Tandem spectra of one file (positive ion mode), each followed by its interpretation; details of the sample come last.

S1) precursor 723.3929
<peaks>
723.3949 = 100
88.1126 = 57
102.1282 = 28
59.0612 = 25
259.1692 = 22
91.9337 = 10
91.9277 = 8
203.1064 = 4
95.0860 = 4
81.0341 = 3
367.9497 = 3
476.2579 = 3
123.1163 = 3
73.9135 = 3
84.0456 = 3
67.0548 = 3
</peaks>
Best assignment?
Small ions: 102.1282 C6H16N+, 95.0860 C7H11+, 88.1126 C5H14N+, 81.0341 C5H5O+, 59.0612 C2H7N2+. Formula: undetermined. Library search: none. Elutes at 4.5 min.

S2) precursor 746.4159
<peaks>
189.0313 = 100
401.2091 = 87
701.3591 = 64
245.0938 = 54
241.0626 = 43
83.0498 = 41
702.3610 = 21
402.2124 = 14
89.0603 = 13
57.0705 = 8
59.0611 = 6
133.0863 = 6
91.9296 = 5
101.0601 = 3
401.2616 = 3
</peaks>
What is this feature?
Neutral losses: C2H7N to 701.3591. Small ions: 89.0603 C4H9O2+, 83.0498 C5H7O+, 59.0611 C2H7N2+, 57.0705 C4H9+. Formula: undetermined. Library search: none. Elutes at 4.6 min.

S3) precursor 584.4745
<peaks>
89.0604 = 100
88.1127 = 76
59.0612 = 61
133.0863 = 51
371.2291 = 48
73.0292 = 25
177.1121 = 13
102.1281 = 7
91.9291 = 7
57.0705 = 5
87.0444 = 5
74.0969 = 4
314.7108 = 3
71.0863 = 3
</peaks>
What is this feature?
The ion is C30H66NO9+. Class: Organooxygen compounds. This scan alone may not settle the call. (p = 0.95). Elutes at 4.6 min.
Peak formulas, by exact mass: m/z 371.2291 C16H35O9+ | m/z 177.1121 C8H17O4+ | m/z 133.0863 C6H13O3+ | m/z 89.0604 C4H9O2+ | m/z 87.0444 C4H7O2+ | m/z 73.0292 C3H5O2+ | m/z 57.0705 C4H9+

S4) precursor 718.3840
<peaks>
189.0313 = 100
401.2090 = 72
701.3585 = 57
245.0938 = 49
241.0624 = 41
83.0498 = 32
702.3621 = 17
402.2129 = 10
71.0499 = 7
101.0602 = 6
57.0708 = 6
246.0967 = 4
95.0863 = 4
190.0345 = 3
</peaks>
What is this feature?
Ion C35H62NO10P2+, likely [M+NH4]+ of C35H58O10P2; structure open. (p = 0.75). Elutes at 4.6 min.
Ranked candidates for C35H58O10P2 [M+NH4]+: COP(=O)(OCC(CO)(CO)COP(=O)(OC)Oc1ccc(C(C)(C)C)cc1C(C)(C)C)Oc1ccc(C(C)(C)C)cc1C(C)(C)C (in silico) (0.13) | none of these (0.87)
Peak formulas, by exact mass: m/z 701.3585 C35H59O10P2+ loss of NH3 | m/z 401.2090 C20H34O6P+ | m/z 245.0938 C11H18O4P+ | m/z 241.0624 C11H14O4P+ | m/z 189.0313 C7H10O4P+ | m/z 101.0602 C5H9O2+ | m/z 83.0498 C5H7O+ | m/z 71.0499 C4H7O+ | m/z 57.0708 C4H9+

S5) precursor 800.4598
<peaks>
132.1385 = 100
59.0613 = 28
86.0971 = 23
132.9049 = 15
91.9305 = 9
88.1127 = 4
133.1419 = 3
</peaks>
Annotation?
Small ions: 132.1385 C7H18NO+, 86.0971 C5H12N+, 59.0613 C2H7N2+. Formula: undetermined. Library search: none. Elutes at 4.5 min.

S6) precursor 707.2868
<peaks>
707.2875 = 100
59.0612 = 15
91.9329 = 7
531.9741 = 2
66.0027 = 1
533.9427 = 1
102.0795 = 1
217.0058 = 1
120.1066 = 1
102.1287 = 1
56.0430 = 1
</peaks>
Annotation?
Ion formula probably C34H54KO9P2+. This ion alone may not settle the call. Elutes at 4.5 min.

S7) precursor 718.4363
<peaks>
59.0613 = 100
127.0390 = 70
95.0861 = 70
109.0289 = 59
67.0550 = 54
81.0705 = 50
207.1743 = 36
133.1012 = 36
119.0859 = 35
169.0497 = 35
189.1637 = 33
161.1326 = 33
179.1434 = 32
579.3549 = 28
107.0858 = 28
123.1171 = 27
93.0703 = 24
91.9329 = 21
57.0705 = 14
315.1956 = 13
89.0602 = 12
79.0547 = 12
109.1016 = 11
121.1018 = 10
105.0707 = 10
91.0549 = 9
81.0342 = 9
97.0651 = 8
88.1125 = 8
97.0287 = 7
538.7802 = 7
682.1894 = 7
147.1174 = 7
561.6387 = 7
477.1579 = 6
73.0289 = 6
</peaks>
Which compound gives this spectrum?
Small ions: 161.1326 C12H17+, 147.1174 C11H15+, 133.1012 C10H13+, 123.1171 C9H15+, 121.1018 C9H13+, 119.0859 C9H11+, 109.1016 C8H13+, 107.0858 C8H11+, 105.0707 C8H9+, 95.0861 C7H11+, 93.0703 C7H9+, 91.0549 C7H7+, 89.0602 C4H9O2+, 88.1125 C5H14N+, 81.0705 C6H9+, 81.0342 C5H5O+, 79.0547 C6H7+, 73.0289 C3H5O2+, 67.0550 C5H7+, 59.0613 C2H7N2+, 57.0705 C4H9+. Formula: undetermined. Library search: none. Elutes at 4.5 min.

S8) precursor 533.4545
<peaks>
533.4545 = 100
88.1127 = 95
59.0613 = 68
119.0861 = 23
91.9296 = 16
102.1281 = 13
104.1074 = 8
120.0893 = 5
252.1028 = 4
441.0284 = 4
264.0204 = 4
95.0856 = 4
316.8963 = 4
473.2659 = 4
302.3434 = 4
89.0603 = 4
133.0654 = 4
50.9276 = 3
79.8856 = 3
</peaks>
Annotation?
The ion is C32H62NaO4+. This ion alone may not settle the call. Some main peaks are unassigned, so the spectrum may be mixed. Elutes at 4.5 min.

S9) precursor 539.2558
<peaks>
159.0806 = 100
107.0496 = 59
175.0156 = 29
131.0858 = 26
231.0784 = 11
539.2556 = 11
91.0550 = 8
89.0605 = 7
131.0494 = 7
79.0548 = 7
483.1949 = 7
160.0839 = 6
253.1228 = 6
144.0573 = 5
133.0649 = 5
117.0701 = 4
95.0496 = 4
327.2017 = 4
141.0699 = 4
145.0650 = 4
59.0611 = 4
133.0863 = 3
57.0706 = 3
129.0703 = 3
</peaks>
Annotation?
Small ions: 131.0858 C10H11+, 91.0550 C7H7+, 89.0605 C4H9O2+, 79.0548 C6H7+. Candidate ion formulas, none certain: C21H39N4O12+ 0.11. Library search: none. Elutes at 4.6 min.

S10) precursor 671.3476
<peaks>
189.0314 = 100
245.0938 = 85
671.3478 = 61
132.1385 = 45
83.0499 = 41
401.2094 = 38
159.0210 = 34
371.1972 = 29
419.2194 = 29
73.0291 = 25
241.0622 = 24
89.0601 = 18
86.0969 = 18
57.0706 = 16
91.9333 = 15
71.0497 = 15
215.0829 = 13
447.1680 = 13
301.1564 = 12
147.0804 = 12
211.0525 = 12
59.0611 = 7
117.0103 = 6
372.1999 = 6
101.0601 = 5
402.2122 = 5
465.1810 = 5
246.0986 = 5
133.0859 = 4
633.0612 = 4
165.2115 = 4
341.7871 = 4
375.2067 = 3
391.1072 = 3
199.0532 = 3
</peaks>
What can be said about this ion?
Small ions: 132.1385 C7H18NO+, 89.0601 C4H9O2+, 86.0969 C5H12N+, 83.0499 C5H7O+, 73.0291 C3H5O2+, 71.0497 C4H7O+, 59.0611 C2H7N2+, 57.0706 C4H9+. Candidate ion formulas, none certain: C41H48N2NaO5+ 0.10. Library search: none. Elutes at 4.6 min.

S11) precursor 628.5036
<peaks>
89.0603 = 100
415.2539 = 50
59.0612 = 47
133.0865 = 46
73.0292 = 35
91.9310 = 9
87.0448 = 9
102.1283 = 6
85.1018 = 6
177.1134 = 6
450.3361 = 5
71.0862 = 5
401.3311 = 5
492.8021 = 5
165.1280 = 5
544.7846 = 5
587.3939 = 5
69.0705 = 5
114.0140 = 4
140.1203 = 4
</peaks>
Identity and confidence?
Small ions: 102.1283 C6H16N+, 89.0603 C4H9O2+, 87.0448 C4H7O2+, 85.1018 C6H13+, 73.0292 C3H5O2+, 71.0862 C5H11+, 59.0612 C2H7N2+. Formula: undetermined. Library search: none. Elutes at 4.5 min.

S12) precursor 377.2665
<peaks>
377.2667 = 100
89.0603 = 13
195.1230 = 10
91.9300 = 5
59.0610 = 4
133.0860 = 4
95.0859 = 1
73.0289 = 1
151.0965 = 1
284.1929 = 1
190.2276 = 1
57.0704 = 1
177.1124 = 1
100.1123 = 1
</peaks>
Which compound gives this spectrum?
The ion is C21H38NaO4+. This ion alone may not settle the call. Elutes at 4.5 min.

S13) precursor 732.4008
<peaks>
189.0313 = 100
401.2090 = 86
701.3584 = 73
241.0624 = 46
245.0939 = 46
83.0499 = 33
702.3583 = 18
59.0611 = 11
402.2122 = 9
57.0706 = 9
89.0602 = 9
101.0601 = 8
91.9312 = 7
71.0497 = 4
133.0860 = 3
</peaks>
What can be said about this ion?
Small ions: 89.0602 C4H9O2+, 83.0499 C5H7O+, 59.0611 C2H7N2+, 57.0706 C4H9+. Formula: undetermined. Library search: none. Elutes at 4.6 min.

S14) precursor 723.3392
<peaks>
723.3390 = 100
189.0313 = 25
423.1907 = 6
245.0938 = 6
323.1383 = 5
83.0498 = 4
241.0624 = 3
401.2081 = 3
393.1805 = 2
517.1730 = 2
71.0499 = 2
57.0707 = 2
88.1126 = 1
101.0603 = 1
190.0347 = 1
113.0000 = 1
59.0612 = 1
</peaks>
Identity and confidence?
Ion C35H58NaO10P2+, likely [M+Na]+ of C35H58O10P2; structure open. This ion alone may not settle the call. (p = 0.70). Elutes at 4.6 min.
Peak formulas, by exact mass: m/z 723.3390 C35H58NaO10P2+ (precursor) | m/z 517.1730 C21H36NaO9P2+ | m/z 101.0603 C5H9O2+ | m/z 83.0498 C5H7O+ | m/z 71.0499 C4H7O+ | m/z 57.0707 C4H9+

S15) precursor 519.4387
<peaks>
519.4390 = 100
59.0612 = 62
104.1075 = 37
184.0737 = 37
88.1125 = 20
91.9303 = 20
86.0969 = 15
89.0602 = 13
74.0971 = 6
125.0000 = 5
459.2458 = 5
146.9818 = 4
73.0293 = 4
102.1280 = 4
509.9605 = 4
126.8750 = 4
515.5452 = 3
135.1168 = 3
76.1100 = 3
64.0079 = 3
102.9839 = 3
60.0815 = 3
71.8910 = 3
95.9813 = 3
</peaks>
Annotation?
Small ions: 135.1168 C10H15+, 104.1075 C5H14NO+, 102.1280 C6H16N+, 89.0602 C4H9O2+, 88.1125 C5H14N+, 86.0969 C5H12N+, 74.0971 C4H12N+, 73.0293 C3H5O2+, 59.0612 C2H7N2+. Formula: undetermined. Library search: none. Elutes at 4.5 min.

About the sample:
Organism or sample type: Homo sapiens
Instrument: Q-Exactive
Preparation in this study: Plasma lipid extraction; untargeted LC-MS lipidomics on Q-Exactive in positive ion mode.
Method: positive mode LC-MS, Q-Exactive
Clinical group: early-stage lung cancer
Material: plasma
Study: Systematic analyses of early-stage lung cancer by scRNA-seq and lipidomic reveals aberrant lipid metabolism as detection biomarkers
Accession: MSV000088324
